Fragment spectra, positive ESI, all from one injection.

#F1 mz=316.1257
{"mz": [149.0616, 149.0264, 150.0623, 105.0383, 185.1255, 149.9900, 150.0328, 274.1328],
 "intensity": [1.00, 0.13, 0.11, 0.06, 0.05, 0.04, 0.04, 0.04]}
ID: Tentative composition C18H19O5+. What was isolated is the M+1 isotope of that ion. It comes off at 387 s.

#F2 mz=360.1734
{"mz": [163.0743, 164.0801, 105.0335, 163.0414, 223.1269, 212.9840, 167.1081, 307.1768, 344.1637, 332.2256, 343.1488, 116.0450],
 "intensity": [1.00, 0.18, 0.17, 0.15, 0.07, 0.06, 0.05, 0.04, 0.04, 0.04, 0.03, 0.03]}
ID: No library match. Ranked ion formulas (unconfirmed): C19H26N3O2S+ (score 0.51, explains 78%); C15H26N3O7+ (score 0.16, explains 83%). Top candidate: [M+H]+ of C19H25N3O2S. Assuming C19H26N3O2S+: fragments: 223.1269 C12H19N2S+, 167.1081 C10H15O2+, 163.0743 C10H11O2+, 105.0335 C7H5O+. It comes off at 54 s.

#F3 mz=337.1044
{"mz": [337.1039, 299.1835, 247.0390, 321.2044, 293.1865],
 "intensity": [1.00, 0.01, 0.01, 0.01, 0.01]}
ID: Composition C18H18NaO5+; not identified further. Another ion of the same compound would help confirm this. It comes off at 97 s.

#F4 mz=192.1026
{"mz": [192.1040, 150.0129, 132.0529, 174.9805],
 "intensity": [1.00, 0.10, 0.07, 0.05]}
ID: Tentative composition C11H14NO2+. A better scan would help confirm this. It comes off at 141 s.

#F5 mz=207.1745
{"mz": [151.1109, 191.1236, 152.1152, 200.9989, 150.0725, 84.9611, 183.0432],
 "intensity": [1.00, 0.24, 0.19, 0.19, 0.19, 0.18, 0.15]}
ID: Tentative composition C14H23O+. A better scan would help confirm this. It comes off at 377 s.

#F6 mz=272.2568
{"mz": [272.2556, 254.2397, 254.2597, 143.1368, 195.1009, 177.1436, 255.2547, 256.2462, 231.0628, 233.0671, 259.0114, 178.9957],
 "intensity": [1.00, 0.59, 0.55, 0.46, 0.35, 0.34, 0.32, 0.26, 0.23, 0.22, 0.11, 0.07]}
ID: Tentative composition C16H34NO2+. A better scan would help confirm this. It comes off at 291 s.

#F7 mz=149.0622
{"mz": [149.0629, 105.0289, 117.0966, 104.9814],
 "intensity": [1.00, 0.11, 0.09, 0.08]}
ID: Tentative composition C6H13O2S+. It comes off at 551 s.

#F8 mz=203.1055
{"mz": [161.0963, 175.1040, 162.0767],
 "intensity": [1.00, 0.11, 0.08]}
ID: Tentative composition C13H15O2+. Estimated probability 0.72. It comes off at 363 s.
Chance of each structure for C13H14O2 [M+H]+: CC(=O)c1ccc2c(c1)C=CC(C)(C)O2: 17%; octadecanoyl-[ACP], C=C(C)C1Cc2cc(C(C)=O)ccc2O1: 5%; other: 78%
Peak assignments: m/z 161.0963 C11H13O+ loss of C2H2O

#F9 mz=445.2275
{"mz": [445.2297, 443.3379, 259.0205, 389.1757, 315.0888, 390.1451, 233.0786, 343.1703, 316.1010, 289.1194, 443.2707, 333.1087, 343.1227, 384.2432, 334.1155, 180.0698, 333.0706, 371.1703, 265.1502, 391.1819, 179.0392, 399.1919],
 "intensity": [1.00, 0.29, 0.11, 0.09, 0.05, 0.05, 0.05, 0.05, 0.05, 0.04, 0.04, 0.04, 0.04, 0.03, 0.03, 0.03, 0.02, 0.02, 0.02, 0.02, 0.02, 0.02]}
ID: Tentative composition C20H39NaO7P+. Another ion of the same compound would help confirm this. It comes off at 404 s.

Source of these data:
Instrument: maXis
Method: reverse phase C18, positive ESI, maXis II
Run type: blank
Dataset: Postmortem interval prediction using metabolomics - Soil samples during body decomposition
